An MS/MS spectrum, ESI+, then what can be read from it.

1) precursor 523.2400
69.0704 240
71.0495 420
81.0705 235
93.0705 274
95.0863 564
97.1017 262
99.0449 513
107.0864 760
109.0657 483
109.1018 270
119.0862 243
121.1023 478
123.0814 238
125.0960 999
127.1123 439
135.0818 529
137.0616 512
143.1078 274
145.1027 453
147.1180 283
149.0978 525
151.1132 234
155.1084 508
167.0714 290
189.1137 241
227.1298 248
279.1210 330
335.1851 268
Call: Fragments with one fitting formula: 127.1123 C8H15O+, 109.1018 C8H13+, 109.0657 C7H9O+, 107.0864 C8H11+, 99.0449 C5H7O2+, 95.0863 C7H11+, 93.0705 C7H9+, 71.0495 C4H7O+. Elutes at 4.0 min.

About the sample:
Species: Homo sapiens
Instrument: Q Exactive
Preparation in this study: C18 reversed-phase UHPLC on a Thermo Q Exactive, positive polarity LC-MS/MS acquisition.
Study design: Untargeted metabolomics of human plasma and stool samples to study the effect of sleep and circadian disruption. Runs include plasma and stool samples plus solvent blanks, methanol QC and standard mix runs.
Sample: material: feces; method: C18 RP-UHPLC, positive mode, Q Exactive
Data set: ONR HumanStudy
